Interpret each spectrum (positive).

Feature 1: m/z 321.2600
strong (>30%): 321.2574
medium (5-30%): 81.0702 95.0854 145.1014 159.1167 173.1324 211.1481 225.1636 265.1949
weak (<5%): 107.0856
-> Fragments with one fitting formula: 107.0856 C8H11+, 95.0854 C7H11+, 81.0702 C6H9+. Elutes at 5.1 min.

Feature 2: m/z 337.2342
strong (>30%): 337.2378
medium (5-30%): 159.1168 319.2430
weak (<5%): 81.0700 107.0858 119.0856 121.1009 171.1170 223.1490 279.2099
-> Ion formula probably C20H33O4+. Estimated probability 0.80. Elutes at 5.3 min.
Peak assignments: 81.0700: C6H9+ | 107.0858: C8H11+ | 119.0856: C9H11+ | 121.1009: C9H13+ | 159.1168: C12H15+ | 171.1170: C13H15+ | 337.2378: precursor

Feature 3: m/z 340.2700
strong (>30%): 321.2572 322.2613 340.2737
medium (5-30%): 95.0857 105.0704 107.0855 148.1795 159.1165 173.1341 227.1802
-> Fragments with one fitting formula: 107.0855 C8H11+, 95.0857 C7H11+. Elutes at 5.3 min.

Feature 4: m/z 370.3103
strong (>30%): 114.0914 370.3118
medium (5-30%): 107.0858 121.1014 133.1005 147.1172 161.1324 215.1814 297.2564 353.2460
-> Ion formula probably C25H40NO+. Estimated probability 0.74. Elutes at 5.4 min.
Peak assignments: 107.0858: C8H11+ | 114.0914: C6H12NO+ | 121.1014: C9H13+ | 133.1005: C10H13+ | 147.1172: C11H15+ | 161.1324: C12H17+ | 370.3118: precursor

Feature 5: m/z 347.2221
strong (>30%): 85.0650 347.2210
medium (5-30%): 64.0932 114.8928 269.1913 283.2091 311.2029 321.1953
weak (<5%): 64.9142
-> The ion is C21H31O4+. This scan alone may not settle the call. Estimated probability 0.90. Elutes at 5.5 min.
Peak assignments: 85.0650: C5H9O+ | 347.2210: precursor

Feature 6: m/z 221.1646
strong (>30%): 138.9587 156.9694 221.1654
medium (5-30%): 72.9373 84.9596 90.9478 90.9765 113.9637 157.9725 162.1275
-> Reads as inorganic or metal-containing ion. Estimated probability 0.80. Elutes at 5.5 min.

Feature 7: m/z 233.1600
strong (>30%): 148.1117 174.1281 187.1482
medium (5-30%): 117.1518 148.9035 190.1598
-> Unknown. Elutes at 6.0 min.

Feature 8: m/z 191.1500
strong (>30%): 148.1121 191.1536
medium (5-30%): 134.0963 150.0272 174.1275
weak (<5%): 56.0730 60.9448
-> No annotation. Elutes at 6.1 min.

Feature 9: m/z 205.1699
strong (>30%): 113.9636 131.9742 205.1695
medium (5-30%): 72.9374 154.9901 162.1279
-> Ion formula probably C13H21N2+. This spectrum alone may not be enough to confirm it. Some main peaks are unassigned, so the spectrum may be mixed. Elutes at 6.2 min.

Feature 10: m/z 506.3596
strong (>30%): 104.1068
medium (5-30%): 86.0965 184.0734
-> Likely the lipid LPC O-18:2 (C26H52NO6P, [M+H]+). Estimated probability 0.76. Elutes at 6.2 min.
Peak assignments: 86.0965: C5H12N+ | 104.1068: C5H14NO+ | 184.0734: C5H15NO4P+

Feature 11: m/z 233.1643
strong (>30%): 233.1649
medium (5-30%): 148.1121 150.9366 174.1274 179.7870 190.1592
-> C14H21N2O+; most likely C14H20N2O as [M+H]+. No structure assigned. Estimated probability 0.89. Elutes at 6.2 min.
Peak assignments: 148.1121: C10H14N+ | 174.1274: C12H16N+ | 190.1592: C13H20N+ | 233.1649: precursor

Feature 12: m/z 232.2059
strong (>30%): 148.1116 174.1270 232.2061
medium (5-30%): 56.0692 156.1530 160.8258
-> C16H26N+; most likely C16H25N as [M+H]+. No structure assigned. Estimated probability 0.86. Elutes at 6.4 min.
Peak assignments: 148.1116: C10H14N+ | 174.1270: C12H16N+ | 232.2061: precursor

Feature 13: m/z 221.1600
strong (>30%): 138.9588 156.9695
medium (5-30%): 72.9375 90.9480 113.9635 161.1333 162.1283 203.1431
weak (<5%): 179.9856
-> Reads as inorganic or metal-containing ion. Estimated probability 0.80. Elutes at 6.7 min.

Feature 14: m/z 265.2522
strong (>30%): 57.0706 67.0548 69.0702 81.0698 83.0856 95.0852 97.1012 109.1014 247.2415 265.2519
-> C18H33O+; most likely C18H34O2 as [M+H-H2O]+. No structure assigned. Estimated probability 0.80. Elutes at 6.9 min.
Peak assignments: 57.0706: C4H9+ | 67.0548: C5H7+ | 69.0702: C5H9+ | 81.0698: C6H9+ | 83.0856: C6H11+ | 95.0852: C7H11+ | 97.1012: C7H13+ | 109.1014: C8H13+ | 247.2415: C18H31+ | 265.2519: precursor

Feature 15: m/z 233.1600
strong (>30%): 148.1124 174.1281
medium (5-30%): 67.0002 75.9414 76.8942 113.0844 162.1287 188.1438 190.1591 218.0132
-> Unassigned. Elutes at 7.0 min.

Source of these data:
Source: Rattus
MS platform: Q Exactive
Preparation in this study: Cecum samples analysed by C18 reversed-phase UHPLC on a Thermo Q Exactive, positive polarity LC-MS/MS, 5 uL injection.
Material: cecum
Method: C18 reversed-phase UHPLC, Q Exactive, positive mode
Project: SEED - Rat Cecum
Keywords: SEED, CMI, rat, cecum
Accession: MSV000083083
